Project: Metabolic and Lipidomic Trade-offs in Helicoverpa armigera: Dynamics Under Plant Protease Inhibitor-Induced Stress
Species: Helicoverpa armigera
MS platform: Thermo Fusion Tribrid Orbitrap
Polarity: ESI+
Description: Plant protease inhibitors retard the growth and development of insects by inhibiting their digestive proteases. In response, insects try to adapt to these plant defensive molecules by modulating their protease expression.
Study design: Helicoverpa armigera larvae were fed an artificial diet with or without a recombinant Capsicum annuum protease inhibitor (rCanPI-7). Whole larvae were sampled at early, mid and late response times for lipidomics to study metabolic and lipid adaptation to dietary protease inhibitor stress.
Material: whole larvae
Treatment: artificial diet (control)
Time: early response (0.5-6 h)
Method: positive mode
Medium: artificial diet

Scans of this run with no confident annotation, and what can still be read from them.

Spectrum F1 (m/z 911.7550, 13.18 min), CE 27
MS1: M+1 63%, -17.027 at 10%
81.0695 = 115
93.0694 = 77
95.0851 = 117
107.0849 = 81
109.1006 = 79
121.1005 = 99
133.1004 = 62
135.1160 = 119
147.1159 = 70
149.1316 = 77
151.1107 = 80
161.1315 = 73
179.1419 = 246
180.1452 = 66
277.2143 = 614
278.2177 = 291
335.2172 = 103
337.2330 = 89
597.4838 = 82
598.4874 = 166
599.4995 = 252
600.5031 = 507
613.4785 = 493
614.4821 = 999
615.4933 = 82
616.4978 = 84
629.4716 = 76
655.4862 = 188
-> Ion formula C57H100NO7+; adduct and structure open. The selected precursor is its M+1 isotope peak.

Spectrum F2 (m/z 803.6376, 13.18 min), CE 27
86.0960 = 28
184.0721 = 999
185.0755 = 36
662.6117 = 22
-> Probably PC 37:1, C45H88NO8P, as [M+H]+. The selected precursor is its M+1 isotope peak. (p = 0.83) The spectrum may be mixed.

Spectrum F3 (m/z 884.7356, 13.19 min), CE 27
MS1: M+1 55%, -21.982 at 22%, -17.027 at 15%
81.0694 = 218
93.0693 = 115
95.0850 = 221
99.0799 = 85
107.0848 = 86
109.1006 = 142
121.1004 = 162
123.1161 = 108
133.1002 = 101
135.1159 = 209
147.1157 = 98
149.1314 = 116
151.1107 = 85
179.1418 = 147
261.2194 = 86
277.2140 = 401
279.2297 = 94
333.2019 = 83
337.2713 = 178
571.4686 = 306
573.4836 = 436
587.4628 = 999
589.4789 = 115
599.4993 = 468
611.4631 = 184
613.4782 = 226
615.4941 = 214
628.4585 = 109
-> Ion formula probably C55H98NO7+.
Annotated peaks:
- m/z 81.0694 C6H9+
- m/z 93.0693 C7H9+
- m/z 95.0850 C7H11+
- m/z 99.0799 C6H11O+
- m/z 107.0848 C8H11+
- m/z 109.1006 C8H13+
- m/z 121.1004 C9H13+
- m/z 123.1161 C9H15+
- m/z 133.1002 C10H13+
- m/z 135.1159 C10H15+
- m/z 147.1157 C11H15+
- m/z 149.1314 C11H17+
- m/z 151.1107 C10H15O+
- m/z 179.1418 C12H19O+
- m/z 261.2194 C18H29O+
- m/z 277.2140 C18H29O2+
- m/z 279.2297 C18H31O2+
- m/z 337.2713 C21H37O3+
- m/z 571.4686 C37H63O4+
- m/z 573.4836 C37H65O4+
- m/z 587.4628 C37H63O5+
- m/z 589.4789 C37H65O5+
- m/z 599.4993 C39H67O4+
- m/z 611.4631 C39H63O5+
- m/z 613.4782 C39H65O5+
- m/z 615.4941 C39H67O5+

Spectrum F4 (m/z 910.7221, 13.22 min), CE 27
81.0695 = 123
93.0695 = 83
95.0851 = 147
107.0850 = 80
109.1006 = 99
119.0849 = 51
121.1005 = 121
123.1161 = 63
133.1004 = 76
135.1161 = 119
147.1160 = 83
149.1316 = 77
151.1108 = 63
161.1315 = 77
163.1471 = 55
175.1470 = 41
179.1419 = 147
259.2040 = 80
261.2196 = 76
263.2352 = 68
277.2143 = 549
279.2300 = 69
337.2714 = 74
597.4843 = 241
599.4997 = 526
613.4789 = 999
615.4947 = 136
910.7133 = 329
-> Ion formula probably C55H98NaO8+. The spectrum may be mixed.

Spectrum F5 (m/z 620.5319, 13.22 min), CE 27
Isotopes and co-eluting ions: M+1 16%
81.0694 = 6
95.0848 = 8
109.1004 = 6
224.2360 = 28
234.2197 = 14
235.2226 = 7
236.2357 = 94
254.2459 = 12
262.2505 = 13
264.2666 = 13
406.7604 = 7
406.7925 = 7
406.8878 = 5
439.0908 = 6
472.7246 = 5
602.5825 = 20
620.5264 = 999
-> Small ions: 109.1004 C8H13+, 95.0848 C7H11+, 81.0694 C6H9+. No formula scored well. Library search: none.

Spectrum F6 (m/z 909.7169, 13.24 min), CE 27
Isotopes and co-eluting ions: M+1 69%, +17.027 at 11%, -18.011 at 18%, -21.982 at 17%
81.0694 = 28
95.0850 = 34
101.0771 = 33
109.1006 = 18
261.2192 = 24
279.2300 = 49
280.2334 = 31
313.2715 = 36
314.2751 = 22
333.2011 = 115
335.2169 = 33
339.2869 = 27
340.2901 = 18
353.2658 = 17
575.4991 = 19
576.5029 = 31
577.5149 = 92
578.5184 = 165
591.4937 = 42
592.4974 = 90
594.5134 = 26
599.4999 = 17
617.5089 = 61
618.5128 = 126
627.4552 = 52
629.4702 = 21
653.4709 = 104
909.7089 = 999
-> Ion formula probably C55H98NaO8+. (p = 0.87).
Annotated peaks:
- m/z 81.0694 C6H9+
- m/z 95.0850 C7H11+
- m/z 109.1006 C8H13+
- m/z 261.2192 C18H29O+
- m/z 279.2300 C18H31O2+
- m/z 313.2715 C19H37O3+
- m/z 333.2011 C18H30NaO4+
- m/z 335.2169 C18H32NaO4+
- m/z 339.2869 C21H39O3+
- m/z 353.2658 C21H37O4+
- m/z 599.4999 C39H67O4+
- m/z 627.4552 C37H64NaO6+
- m/z 629.4702 C37H66NaO6+
- m/z 653.4709 C39H66NaO6+
- m/z 909.7089 C55H98NaO8+ (precursor)

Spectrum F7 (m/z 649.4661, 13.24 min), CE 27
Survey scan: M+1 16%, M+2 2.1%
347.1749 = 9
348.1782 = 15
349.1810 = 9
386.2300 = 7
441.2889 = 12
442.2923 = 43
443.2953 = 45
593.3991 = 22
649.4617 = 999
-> Ion formula probably C42H64O3P+. The selected precursor is its M+2 isotope peak.

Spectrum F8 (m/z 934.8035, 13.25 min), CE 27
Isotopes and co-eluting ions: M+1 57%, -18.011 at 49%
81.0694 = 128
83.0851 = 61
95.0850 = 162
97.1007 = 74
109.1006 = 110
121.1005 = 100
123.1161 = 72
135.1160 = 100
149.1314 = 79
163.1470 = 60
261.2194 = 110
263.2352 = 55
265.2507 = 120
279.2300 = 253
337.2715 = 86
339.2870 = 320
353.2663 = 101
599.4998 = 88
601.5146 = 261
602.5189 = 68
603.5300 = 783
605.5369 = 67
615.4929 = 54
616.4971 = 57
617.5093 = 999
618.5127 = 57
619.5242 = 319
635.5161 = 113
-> Ion formula probably C57H108NO8+.
Annotated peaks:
- m/z 81.0694 C6H9+
- m/z 83.0851 C6H11+
- m/z 95.0850 C7H11+
- m/z 97.1007 C7H13+
- m/z 109.1006 C8H13+
- m/z 121.1005 C9H13+
- m/z 123.1161 C9H15+
- m/z 135.1160 C10H15+
- m/z 149.1314 C11H17+
- m/z 163.1470 C12H19+
- m/z 261.2194 C18H29O+
- m/z 263.2352 C18H31O+
- m/z 265.2507 C18H33O+
- m/z 279.2300 C18H31O2+
- m/z 337.2715 C21H37O3+
- m/z 339.2870 C21H39O3+
- m/z 353.2663 C21H37O4+
- m/z 601.5146 C39H69O4+
- m/z 603.5300 C39H71O4+
- m/z 617.5093 C39H69O5+
- m/z 619.5242 C39H71O5+

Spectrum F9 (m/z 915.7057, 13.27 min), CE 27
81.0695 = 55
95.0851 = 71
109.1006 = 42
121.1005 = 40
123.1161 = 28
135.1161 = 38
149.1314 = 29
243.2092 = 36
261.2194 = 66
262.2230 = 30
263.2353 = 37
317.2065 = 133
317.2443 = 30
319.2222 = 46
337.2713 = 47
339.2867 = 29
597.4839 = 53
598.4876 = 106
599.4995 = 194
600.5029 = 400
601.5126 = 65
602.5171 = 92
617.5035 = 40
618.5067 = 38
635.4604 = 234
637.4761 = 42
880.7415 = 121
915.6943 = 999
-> Ion formula probably C57H96NaO7+. The spectrum may be mixed.
Annotated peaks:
- m/z 81.0695 C6H9+
- m/z 95.0851 C7H11+
- m/z 109.1006 C8H13+
- m/z 121.1005 C9H13+
- m/z 123.1161 C9H15+
- m/z 135.1161 C10H15+
- m/z 149.1314 C11H17+
- m/z 243.2092 C18H27+
- m/z 261.2194 C18H29O+
- m/z 263.2353 C18H31O+
- m/z 317.2065 C18H30NaO3+
- m/z 317.2443 C19H34NaO2+
- m/z 319.2222 C18H32NaO3+
- m/z 337.2713 C21H37O3+
- m/z 339.2867 C21H39O3+
- m/z 598.4876 C37H67NaO4+•
- m/z 601.5126 C37H70NaO4+
- m/z 635.4604 C39H64NaO5+
- m/z 637.4761 C39H66NaO5+
- m/z 915.6943 C57H96NaO7+ (precursor)

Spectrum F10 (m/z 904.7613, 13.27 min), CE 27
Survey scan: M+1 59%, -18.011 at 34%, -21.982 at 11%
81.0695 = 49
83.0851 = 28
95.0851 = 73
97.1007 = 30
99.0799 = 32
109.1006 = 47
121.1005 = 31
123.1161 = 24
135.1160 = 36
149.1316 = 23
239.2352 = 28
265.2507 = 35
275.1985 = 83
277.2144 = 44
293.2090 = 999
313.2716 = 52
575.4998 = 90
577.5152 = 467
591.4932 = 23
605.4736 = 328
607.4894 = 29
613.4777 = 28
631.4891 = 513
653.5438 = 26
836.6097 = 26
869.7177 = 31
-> Ion formula probably C55H102NO8+.
Annotated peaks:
- m/z 81.0695 C6H9+
- m/z 95.0851 C7H11+
- m/z 109.1006 C8H13+
- m/z 275.1985 C18H27O2+
- m/z 277.2144 C18H29O2+
- m/z 293.2090 C18H29O3+
- m/z 313.2716 C19H37O3+
- m/z 575.4998 C37H67O4+
- m/z 577.5152 C37H69O4+
- m/z 605.4736 C37H65O6+
- m/z 631.4891 C39H67O6+

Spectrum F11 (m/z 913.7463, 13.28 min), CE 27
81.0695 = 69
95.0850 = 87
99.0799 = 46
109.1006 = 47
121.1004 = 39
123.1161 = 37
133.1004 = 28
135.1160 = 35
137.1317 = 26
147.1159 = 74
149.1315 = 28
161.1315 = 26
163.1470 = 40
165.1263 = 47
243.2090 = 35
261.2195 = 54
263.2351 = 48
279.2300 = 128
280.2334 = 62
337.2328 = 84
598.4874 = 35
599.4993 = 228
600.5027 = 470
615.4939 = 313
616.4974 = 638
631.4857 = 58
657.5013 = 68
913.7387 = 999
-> Ion formula probably C55H102NaO8+. The spectrum may be mixed.

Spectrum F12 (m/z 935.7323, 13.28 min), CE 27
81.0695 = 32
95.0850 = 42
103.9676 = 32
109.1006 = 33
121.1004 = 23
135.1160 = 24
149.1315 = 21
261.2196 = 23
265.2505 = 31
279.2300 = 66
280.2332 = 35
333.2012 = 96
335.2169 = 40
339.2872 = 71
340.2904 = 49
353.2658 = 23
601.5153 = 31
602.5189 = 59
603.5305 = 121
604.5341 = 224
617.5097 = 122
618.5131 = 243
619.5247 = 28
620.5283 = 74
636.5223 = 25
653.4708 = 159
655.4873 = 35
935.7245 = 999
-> Ion formula probably C57H100NaO8+. Likely class: Glycerolipids. This ion alone may not settle the call. (p = 0.87) The spectrum may be mixed.
Annotated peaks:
- m/z 81.0695 C6H9+
- m/z 95.0850 C7H11+
- m/z 109.1006 C8H13+
- m/z 121.1004 C9H13+
- m/z 135.1160 C10H15+
- m/z 149.1315 C11H17+
- m/z 261.2196 C18H29O+
- m/z 265.2505 C18H33O+
- m/z 279.2300 C18H31O2+
- m/z 333.2012 C18H30NaO4+
- m/z 335.2169 C18H32NaO4+
- m/z 339.2872 C21H39O3+
- m/z 353.2658 C21H37O4+
- m/z 653.4708 C39H66NaO6+
- m/z 935.7245 C57H100NaO8+ (precursor)

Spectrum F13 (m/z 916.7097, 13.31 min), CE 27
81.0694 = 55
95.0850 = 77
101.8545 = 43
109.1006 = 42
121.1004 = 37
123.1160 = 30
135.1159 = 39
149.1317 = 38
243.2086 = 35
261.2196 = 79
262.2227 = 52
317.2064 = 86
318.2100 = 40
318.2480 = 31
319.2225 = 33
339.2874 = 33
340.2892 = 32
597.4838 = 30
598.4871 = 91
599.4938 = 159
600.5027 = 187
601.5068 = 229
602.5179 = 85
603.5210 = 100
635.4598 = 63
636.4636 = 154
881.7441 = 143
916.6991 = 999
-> Ion formula probably C57H96NaO7+. The selected precursor is its M+1 isotope peak. The spectrum may be mixed.

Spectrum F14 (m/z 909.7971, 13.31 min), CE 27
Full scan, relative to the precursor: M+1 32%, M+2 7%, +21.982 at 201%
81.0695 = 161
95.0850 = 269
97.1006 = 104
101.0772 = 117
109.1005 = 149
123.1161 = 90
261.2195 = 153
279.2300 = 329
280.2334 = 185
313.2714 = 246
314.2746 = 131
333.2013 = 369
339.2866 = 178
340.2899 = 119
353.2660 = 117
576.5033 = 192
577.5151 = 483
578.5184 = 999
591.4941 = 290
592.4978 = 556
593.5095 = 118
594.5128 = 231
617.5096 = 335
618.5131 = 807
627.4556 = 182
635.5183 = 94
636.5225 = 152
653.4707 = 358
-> Ion formula C55H106NO8+; adduct and structure open. The selected precursor is its M+1 isotope peak.

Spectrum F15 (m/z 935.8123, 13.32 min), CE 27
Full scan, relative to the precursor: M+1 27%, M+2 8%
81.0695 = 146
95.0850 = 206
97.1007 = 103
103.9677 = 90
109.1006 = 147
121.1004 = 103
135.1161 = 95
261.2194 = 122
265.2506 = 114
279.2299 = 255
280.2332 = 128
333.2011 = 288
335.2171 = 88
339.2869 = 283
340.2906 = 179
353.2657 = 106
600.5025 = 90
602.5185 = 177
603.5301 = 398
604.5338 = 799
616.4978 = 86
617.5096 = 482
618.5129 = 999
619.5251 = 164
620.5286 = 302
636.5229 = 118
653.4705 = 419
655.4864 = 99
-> Ion formula probably C57H108NO8+. The selected precursor is its M+1 isotope peak.

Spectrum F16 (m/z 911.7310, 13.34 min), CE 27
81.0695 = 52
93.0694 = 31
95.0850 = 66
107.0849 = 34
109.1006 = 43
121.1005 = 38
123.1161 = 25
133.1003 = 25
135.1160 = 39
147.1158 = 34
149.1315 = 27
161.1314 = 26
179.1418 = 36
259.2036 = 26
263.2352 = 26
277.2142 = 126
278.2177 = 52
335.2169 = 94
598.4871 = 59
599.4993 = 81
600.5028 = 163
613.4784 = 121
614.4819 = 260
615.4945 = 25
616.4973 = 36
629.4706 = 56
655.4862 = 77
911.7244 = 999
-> Ion formula probably C55H100NaO8+. The spectrum may be mixed.
Annotated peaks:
- m/z 81.0695 C6H9+
- m/z 93.0694 C7H9+
- m/z 95.0850 C7H11+
- m/z 107.0849 C8H11+
- m/z 109.1006 C8H13+
- m/z 121.1005 C9H13+
- m/z 123.1161 C9H15+
- m/z 133.1003 C10H13+
- m/z 135.1160 C10H15+
- m/z 147.1158 C11H15+
- m/z 149.1315 C11H17+
- m/z 161.1314 C12H17+
- m/z 179.1418 C12H19O+
- m/z 259.2036 C18H27O+
- m/z 263.2352 C18H31O+
- m/z 277.2142 C18H29O2+
- m/z 335.2169 C18H32NaO4+
- m/z 614.4819 C37H67NaO5+•
- m/z 629.4706 C37H66NaO6+
- m/z 655.4862 C39H68NaO6+
- m/z 911.7244 C55H100NaO8+ (precursor)

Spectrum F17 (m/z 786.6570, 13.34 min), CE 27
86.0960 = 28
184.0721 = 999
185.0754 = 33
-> Probably SM 40:2;O2, C45H89N2O6P, as [M+H]+. The selected precursor is its M+1 isotope peak. (p = 0.90) The spectrum may be mixed.

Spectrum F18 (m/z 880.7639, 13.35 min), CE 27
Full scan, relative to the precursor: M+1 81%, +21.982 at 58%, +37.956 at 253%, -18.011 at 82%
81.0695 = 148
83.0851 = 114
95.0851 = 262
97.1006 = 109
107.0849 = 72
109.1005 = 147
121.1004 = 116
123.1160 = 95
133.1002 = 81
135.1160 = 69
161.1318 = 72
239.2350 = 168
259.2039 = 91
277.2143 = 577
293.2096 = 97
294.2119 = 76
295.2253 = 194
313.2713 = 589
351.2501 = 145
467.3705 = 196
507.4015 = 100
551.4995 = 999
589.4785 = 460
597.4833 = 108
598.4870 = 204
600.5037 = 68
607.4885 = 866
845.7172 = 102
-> Ion formula probably C53H102NO8+.
Annotated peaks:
- m/z 81.0695 C6H9+
- m/z 83.0851 C6H11+
- m/z 95.0851 C7H11+
- m/z 97.1006 C7H13+
- m/z 107.0849 C8H11+
- m/z 109.1005 C8H13+
- m/z 121.1004 C9H13+
- m/z 123.1160 C9H15+
- m/z 133.1002 C10H13+
- m/z 135.1160 C10H15+
- m/z 161.1318 C12H17+
- m/z 239.2350 C16H31O+
- m/z 259.2039 C18H27O+
- m/z 277.2143 C18H29O2+
- m/z 293.2096 C18H29O3+
- m/z 295.2253 C18H31O3+
- m/z 313.2713 C19H37O3+
- m/z 351.2501 C21H35O4+
- m/z 467.3705 C28H51O5+
- m/z 507.4015 C31H55O5+
- m/z 551.4995 C35H67O4+
- m/z 607.4885 C37H67O6+
- m/z 845.7172 C53H97O7+

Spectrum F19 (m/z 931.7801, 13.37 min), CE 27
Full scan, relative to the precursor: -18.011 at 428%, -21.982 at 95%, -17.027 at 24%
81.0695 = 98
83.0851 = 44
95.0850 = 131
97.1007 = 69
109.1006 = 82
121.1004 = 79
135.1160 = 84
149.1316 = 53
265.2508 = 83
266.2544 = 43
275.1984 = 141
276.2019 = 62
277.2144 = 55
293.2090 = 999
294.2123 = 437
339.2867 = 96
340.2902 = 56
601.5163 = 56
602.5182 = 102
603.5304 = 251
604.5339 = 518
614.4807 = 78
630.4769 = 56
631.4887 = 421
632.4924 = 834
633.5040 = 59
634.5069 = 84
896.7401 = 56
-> Ion formula probably C57H104NO8+.
